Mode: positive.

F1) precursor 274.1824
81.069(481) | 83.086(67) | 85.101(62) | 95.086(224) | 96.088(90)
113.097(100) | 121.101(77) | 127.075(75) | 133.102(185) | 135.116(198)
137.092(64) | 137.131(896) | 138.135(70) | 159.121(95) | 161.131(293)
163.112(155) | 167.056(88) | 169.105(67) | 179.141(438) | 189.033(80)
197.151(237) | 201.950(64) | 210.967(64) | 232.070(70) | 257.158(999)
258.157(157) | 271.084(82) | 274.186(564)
By mass alone: 163.112 C11H15O+, 121.101 C9H13+, 95.086 C7H11+, 85.101 C6H13+, 83.086 C6H11+, 81.069 C6H9+. No confident formula. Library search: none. Eluted at 6.2 min.

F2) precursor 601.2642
184.075(85) C12H10NO+ | 271.143(71) C16H19N2O2+ | 285.121(112) C16H17N2O3+ | 299.138(999) | 300.147(118) C20H18N3+
301.155(89) | 303.134(158) | 601.269(101) C33H37N4O7+ (precursor)
Ion C33H37N4O7+, likely [M+H]+ of C33H36N4O7; structure open. Likely class: Tetrapyrroles and derivatives. Eluted at 6.7 min.

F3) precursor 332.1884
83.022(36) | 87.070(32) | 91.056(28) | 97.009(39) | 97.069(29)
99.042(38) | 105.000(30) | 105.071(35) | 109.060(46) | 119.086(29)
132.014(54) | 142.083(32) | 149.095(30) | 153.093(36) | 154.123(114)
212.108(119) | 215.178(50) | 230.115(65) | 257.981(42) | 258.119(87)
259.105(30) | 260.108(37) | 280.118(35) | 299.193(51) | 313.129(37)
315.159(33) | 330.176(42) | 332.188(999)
Losses from the precursor: NH3 to 315.159. By mass alone: 154.123 C9H16NO+, 119.086 C9H11+. No confident formula. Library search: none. Eluted at 6.3 min.

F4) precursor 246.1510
81.068(23) | 88.037(14) C3H6NO2+ | 97.101(14) C7H13+ | 99.078(13) | 101.043(20)
104.996(19) | 140.138(19) | 142.158(120) C9H20N+ | 154.123(24) | 156.967(13)
157.107(33) | 174.137(13) | 176.806(16) | 186.987(14) | 189.056(15)
192.102(27) | 195.073(14) | 200.145(72) C11H22NS+ (CH2O2 lost) | 204.026(20) | 205.039(12)
206.102(12) | 209.035(15) | 221.981(16) | 228.886(14) | 229.059(17)
229.125(191) C12H21O2S+ (NH3 lost) | 230.130(25) | 246.150(999) C12H24NO2S+ (precursor)
Ion formula probably C12H24NO2S+. Eluted at 6.0 min.

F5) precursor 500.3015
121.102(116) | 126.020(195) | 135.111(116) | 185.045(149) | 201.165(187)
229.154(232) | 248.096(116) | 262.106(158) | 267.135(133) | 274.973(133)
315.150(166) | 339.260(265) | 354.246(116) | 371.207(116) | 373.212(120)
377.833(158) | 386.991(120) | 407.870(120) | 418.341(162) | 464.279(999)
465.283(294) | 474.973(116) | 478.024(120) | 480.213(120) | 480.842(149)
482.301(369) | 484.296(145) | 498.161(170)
Ion formula probably C26H46NO6S+. Eluted at 6.6 min.

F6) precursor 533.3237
126.018(86) C5H4NO3+ | 148.004(224) | 159.112(86) C7H15N2O2+ | 171.115(97) C13H15+ | 199.148(120) C15H19+
201.035(66) C12H9OS+ | 208.063(66) C7H14NO4S+ | 227.140(270) C16H19O+ | 238.077(61) | 319.249(67)
337.251(449) | 338.252(66) | 352.154(147) | 413.264(61) | 442.192(80)
462.263(999) C26H40NO4S+ (H9NO3 lost) | 463.264(332) | 464.258(70) | 480.276(328) C26H42NO5S+ (2 H2O + NH3 lost) | 481.273(113) C25H41N2O5S+ (CH8O2 lost)
493.241(69) | 498.288(804) C26H44NO6S+ (H2O + NH3 lost) | 499.289(120) | 502.254(93) | 516.300(564)
517.307(157) | 520.263(75) | 533.323(216) C26H49N2O7S+ (precursor)
Likely Taurocholic acid, CC(CCC(=O)NCCS(=O)(=O)O)C1CCC2C3C(O)CC4CC(O)CCC4(C)C3CC(O)C12C or a close isomer (C26H45NO7S, [M+NH4]+). Likely class: Steroids and steroid derivatives. Eluted at 5.9 min.
Structure candidates for C26H45NO7S [M+NH4]+, most likely first: Taurocholic acid, CC(CCC(=O)NCCS(=O)(=O)O)C1CCC2C3C(O)CC4CC(O)CCC4(C)C3CC(O)C12C: 29% | CC(CCC(=O)NCCS(=O)(=O)O)C1CCC2C3(O)CCC4CC(O)CCC4(C)C3CC(O)C12C: 9% | CC(CCC(=O)NCCS(=O)(=O)O)C1CCC2C3C(O)CC4CC(O)CCC4(C)C3(O)CCC12C: 5% | CC1CC(O)CC2CC(O)C3C(CC(O)C4(C)C(C(C)CCC(=O)NCCS(=O)(=O)O)CCC34)C12: 5% | CC(CCC(=O)NCCS(=O)(=O)O)C1C(O)CC2C3C(O)CC4CC(O)CCC4(C)C3CCC21C: 4% | other: 48%

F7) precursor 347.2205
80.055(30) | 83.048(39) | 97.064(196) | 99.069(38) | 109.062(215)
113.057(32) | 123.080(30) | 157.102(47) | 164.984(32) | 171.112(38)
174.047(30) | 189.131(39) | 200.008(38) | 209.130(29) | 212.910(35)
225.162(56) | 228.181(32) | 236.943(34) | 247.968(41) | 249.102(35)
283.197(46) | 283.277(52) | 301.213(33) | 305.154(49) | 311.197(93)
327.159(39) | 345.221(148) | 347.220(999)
Ion C21H31O4+, likely [M+H]+ of C21H30O4; structure open. Eluted at 6.4 min.

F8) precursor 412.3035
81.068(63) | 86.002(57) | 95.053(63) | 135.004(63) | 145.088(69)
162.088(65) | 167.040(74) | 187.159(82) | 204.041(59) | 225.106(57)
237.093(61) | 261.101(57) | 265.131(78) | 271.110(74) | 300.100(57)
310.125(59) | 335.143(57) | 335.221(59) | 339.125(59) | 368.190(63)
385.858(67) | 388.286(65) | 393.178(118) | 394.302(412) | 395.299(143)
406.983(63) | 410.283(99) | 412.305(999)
Ion formula probably C23H42NO5+. This scan alone may not settle the call. Eluted at 6.2 min.

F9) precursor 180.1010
79.054(32) C6H7+ | 96.078(55) | 98.972(86) | 124.073(187) | 140.963(44)
152.069(747) C8H10NO2+ (C2H4 lost) | 152.982(31) | 158.012(111) | 165.009(52) | 180.101(999) C10H14NO2+ (precursor)
Ion C10H14NO2+, likely [M+H]+ of C10H13NO2; structure open. This scan alone may not settle the call. Eluted at 6.1 min.

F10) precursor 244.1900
86.058(78) C4H8NO+ | 124.023(44) | 147.113(44) | 163.147(83) C12H19+ (CH7NO3 lost) | 180.174(76) C12H22N+ (CH2O2 + H2O lost)
181.085(40) | 208.171(70) | 211.095(49) | 217.069(44) | 226.178(999) C13H24NO2+ (H2O lost)
227.189(118) | 228.104(44) | 231.069(70) | 244.190(51) C13H26NO3+ (precursor)
Ion C13H26NO3+, likely [M+H]+ of C13H25NO3; structure open. Eluted at 6.0 min.

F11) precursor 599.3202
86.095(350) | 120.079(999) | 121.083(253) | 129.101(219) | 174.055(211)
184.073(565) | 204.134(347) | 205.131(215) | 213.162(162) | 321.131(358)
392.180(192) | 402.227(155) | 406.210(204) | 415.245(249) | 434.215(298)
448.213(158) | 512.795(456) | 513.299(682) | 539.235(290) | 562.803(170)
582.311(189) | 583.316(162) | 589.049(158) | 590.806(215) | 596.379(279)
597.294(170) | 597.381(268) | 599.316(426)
By mass alone: 86.095 C5H12N+. No confident formula. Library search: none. Eluted at 6.5 min.

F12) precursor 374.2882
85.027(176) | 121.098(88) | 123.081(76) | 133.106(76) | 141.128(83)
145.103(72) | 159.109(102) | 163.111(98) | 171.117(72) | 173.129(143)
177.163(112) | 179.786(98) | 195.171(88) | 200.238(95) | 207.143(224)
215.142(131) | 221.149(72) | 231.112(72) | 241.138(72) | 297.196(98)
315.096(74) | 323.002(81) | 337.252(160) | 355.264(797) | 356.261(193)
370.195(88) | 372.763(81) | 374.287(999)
Ion formula probably C20H40NO5+. This scan alone may not settle the call. Some main peaks are unassigned, so the spectrum may be mixed. Eluted at 6.3 min.

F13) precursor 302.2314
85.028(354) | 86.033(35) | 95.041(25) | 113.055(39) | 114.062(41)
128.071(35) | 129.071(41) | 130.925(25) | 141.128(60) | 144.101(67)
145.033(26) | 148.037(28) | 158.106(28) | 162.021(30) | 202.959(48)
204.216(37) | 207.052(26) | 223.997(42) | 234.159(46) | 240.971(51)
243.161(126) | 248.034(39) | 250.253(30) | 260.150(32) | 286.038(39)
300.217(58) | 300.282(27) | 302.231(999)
Likely the lipid CAR 9:0 (C16H31NO4, [M+H]+). Eluted at 5.9 min.

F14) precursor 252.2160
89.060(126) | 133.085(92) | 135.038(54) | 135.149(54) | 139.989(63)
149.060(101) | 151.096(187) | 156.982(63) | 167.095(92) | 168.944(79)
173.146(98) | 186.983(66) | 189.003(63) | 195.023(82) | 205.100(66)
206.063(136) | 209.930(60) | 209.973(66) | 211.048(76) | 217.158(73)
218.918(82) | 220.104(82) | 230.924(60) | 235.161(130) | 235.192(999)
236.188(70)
No confident formula. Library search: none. Eluted at 6.1 min.

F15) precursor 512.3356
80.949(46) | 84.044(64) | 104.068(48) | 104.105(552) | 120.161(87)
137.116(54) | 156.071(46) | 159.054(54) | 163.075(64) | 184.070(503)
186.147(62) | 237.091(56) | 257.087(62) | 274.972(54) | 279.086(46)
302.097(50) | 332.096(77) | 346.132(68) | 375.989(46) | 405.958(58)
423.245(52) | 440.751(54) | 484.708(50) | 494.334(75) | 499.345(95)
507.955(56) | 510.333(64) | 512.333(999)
Ion formula probably C24H51NO8P+. Eluted at 6.6 min.

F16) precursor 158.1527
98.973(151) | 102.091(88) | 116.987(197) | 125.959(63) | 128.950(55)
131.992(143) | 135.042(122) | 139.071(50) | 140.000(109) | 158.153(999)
Ion formula probably C9H20NO+. This scan alone may not settle the call. Eluted at 6.4 min.

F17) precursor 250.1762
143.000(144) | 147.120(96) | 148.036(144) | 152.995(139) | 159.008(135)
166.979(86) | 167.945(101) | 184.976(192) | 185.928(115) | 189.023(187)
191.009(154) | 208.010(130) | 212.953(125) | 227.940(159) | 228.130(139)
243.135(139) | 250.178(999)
Composition C13H25NNaO2+; not identified further. This ion alone may not settle the call. Some main peaks are unassigned, so the spectrum may be mixed. Eluted at 6.5 min.

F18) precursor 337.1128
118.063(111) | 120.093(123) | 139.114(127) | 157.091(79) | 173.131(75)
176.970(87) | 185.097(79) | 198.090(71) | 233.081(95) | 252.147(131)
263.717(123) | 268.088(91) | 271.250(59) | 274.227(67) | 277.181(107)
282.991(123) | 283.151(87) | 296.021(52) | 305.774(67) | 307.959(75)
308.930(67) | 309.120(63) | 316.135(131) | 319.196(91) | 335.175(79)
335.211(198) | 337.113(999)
Composition C17H18N2NaO4+; not identified further. This ion alone may not settle the call. Eluted at 6.0 min.

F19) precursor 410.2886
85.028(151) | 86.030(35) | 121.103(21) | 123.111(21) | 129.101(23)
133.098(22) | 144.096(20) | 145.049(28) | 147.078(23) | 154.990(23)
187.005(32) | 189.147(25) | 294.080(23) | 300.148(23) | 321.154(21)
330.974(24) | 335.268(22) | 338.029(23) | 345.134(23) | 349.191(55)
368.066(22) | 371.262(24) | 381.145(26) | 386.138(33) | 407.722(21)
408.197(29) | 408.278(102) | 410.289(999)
Composition C21H41NNaO5+; not identified further. This ion alone may not settle the call. Eluted at 6.7 min.

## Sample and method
Species: Mus musculus
Instrument: maXis
Study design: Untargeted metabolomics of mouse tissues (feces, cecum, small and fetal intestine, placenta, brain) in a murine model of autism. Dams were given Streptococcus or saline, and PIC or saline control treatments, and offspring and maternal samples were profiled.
Study: CalTech murine model autism study
